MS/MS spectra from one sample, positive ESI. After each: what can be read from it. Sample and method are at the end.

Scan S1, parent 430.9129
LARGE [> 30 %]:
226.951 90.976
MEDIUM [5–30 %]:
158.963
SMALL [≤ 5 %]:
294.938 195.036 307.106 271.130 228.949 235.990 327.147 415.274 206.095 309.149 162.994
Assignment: Reads as inorganic or metal-containing ion. (p = 0.80). tR 10.0 min.

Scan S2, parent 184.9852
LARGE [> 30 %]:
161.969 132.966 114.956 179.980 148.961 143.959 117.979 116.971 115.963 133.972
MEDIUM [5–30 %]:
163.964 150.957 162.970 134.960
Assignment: Reads as inorganic or metal-containing ion. (p = 0.80). tR 10.0 min.

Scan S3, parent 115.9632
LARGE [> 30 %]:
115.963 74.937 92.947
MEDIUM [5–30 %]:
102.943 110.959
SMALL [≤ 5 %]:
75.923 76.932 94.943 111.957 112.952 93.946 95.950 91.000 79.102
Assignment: Reads as inorganic or metal-containing ion. (p = 0.80). tR 10.0 min.

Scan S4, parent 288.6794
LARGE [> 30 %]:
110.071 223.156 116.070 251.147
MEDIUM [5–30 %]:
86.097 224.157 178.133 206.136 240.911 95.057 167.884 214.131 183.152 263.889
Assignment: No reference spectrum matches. No confident formula. Small ions: 86.097 C5H12N+. tR 10.0 min.

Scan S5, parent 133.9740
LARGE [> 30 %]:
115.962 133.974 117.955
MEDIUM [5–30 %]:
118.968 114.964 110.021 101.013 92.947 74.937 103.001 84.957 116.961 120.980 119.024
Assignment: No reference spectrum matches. No confident formula. Precursor loses H2O to 115.962. tR 10.0 min.

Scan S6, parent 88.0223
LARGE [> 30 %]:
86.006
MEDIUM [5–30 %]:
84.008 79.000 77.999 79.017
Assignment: Best ion formula, uncertain: C3H6NS+. This scan alone may not settle the call. tR 10.1 min.

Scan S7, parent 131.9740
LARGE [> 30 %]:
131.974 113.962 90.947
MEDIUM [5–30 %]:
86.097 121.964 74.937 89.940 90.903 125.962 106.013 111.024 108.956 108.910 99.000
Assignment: Reads as inorganic or metal-containing ion. (p = 0.80). tR 10.1 min.

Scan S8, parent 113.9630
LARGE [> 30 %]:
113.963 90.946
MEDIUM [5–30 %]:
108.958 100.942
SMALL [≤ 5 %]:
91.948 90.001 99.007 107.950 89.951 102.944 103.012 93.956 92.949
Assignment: Reads as inorganic or metal-containing ion. (p = 0.80). tR 10.1 min.

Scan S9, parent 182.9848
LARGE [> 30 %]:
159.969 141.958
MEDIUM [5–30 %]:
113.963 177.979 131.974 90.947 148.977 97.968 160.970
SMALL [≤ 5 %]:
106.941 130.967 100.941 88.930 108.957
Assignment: Reads as inorganic or metal-containing ion. (p = 0.80). tR 10.1 min.

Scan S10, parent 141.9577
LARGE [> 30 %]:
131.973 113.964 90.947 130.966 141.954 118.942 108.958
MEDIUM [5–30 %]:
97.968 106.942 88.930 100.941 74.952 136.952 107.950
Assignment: Reads as inorganic or metal-containing ion. (p = 0.80). tR 10.2 min.

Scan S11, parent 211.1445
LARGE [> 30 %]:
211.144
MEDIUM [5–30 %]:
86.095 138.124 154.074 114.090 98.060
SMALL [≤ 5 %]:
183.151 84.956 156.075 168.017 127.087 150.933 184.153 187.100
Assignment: [M+H]+ of C11H18N2O2; a weak lead is Cyclo(proline-leucine), CC(C)CC1NC(=O)C2CCCN2C1=O or something close to it. tR 10.2 min.

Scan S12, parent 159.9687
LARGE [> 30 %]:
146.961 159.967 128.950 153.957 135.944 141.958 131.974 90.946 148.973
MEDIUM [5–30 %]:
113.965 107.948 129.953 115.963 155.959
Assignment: Reads as inorganic or metal-containing ion. (p = 0.80). tR 10.2 min.

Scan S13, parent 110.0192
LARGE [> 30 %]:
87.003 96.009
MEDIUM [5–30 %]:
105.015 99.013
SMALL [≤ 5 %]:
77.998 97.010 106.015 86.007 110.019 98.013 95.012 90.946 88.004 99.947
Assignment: Reads as magnesium adduct ion (MgC2H7O2Na+). (p = 0.81). tR 10.2 min.

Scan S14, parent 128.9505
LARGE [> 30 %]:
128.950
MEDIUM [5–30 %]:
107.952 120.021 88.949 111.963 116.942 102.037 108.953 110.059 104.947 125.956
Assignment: Best ion formula, uncertain: C2H3Cl2O2+. tR 10.3 min.

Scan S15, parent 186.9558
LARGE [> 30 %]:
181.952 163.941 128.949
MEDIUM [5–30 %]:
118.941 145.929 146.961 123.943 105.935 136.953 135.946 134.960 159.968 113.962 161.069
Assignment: Reads as inorganic or metal-containing ion. (p = 0.80). tR 10.3 min.

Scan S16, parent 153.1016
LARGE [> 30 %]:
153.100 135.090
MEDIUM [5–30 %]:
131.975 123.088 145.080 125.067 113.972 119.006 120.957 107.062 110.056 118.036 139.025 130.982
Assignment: Best ion formula, uncertain: C8H13N2O+. tR 10.3 min.

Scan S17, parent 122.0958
LARGE [> 30 %]:
105.069 [C8H9+ (NH3 lost)]
MEDIUM [5–30 %]:
88.025 113.962 122.097 [precursor] 109.029 79.053 [C6H7+ (C2H5N lost)] 90.946 103.052
SMALL [≤ 5 %]:
115.941 79.016 99.945
Assignment: Best ion formula, uncertain: C8H12N+. Likely class: Benzene and substituted derivatives. This scan alone may not settle the call. (p = 0.89). tR 10.3 min.

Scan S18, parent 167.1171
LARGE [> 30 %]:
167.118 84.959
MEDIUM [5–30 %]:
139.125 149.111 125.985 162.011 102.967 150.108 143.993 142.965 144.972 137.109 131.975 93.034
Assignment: Best ion formula, uncertain: C9H15N2O+. This scan alone may not settle the call. tR 10.4 min.

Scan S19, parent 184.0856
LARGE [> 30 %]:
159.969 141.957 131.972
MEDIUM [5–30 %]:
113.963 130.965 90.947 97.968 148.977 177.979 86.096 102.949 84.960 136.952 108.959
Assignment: Reads as inorganic or metal-containing ion. (p = 0.80). tR 10.4 min.

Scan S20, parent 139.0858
LARGE [> 30 %]:
139.086 [precursor]
MEDIUM [5–30 %]:
121.074 [C7H9N2+ (H2O lost)] 109.076 [C6H9N2+ (CH2O lost)]
SMALL [≤ 5 %]:
122.071 110.084 118.940 96.037 126.972 125.059 94.066 84.936 108.062 96.055 106.050
Assignment: C7H11N2O+; most likely C7H10N2O as [M+H]+. No structure assigned. This scan alone may not settle the call. (p = 0.83). tR 10.5 min.
Ranked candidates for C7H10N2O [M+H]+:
  0.24 2-(3-methylpyrazin-2-yl)ethanol, Cc1nccnc1CCO
  0.17 2-(6-methylpyrazin-2-yl)ethanol, Cc1cncc(CCO)n1
  0.04 2-(5-methylpyrazin-2-yl)ethanol, Cc1cnc(CCO)cn1
  0.03 3-(2-methyl-1H-imidazol-5-yl)prop-2-en-1-ol, Cc1ncc(C=CCO)[nH]1
  0.52 none of these

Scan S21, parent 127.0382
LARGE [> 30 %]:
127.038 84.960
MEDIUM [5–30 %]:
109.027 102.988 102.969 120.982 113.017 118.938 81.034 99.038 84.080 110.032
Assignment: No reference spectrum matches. No confident formula. Precursor loses H2O to 109.027. tR 10.6 min.

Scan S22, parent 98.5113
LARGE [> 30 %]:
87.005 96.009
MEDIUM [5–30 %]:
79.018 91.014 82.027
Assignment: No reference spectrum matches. No confident formula. tR 10.6 min.

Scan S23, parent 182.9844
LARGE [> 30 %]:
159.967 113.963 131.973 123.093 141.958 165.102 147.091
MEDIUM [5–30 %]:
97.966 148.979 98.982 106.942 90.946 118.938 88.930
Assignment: Reads as inorganic or metal-containing ion. This scan alone may not settle the call. (p = 0.66). tR 10.6 min.

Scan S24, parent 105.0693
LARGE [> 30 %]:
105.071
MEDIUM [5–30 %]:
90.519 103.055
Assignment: Composition C8H9+; not identified further. This scan alone may not settle the call. tR 10.7 min.

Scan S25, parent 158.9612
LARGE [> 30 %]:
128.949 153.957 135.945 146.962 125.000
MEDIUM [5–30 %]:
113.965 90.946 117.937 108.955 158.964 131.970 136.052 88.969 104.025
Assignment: Reads as inorganic or metal-containing ion. (p = 0.80). tR 10.7 min.

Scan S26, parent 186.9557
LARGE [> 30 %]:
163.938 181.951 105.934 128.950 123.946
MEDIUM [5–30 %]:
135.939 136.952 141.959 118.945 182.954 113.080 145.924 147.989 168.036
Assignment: Best ion formula, uncertain: C4H5Cl2O4+. This scan alone may not settle the call. Some main peaks are unassigned, so the spectrum may be mixed. tR 10.8 min.

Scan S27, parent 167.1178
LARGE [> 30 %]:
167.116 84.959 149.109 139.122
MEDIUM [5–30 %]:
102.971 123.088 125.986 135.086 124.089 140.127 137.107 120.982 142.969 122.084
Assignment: Best ion formula, uncertain: C9H15N2O+. tR 10.9 min.

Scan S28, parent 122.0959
LARGE [> 30 %]:
105.070 [C8H9+ (NH3 lost)] 122.095 [precursor]
MEDIUM [5–30 %]:
106.074 103.053 105.030 120.061 113.967
SMALL [≤ 5 %]:
96.086 106.884
Assignment: Composition C8H12N+; not identified further. This scan alone may not settle the call. (p = 0.91). tR 10.9 min.

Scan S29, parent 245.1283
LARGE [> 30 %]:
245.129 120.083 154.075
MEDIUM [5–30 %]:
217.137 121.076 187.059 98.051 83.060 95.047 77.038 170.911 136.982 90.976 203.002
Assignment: Best ion formula, uncertain: C14H17N2O2+. tR 10.9 min.

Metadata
Organism or sample type: Escherichia coli
Mass spectrometer: maXis 4G
Study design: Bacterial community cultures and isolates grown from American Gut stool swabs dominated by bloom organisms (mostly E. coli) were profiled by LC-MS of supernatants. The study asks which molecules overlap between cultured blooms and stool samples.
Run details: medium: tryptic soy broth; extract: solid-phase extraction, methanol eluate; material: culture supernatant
Data set: AMG Bloom Attack
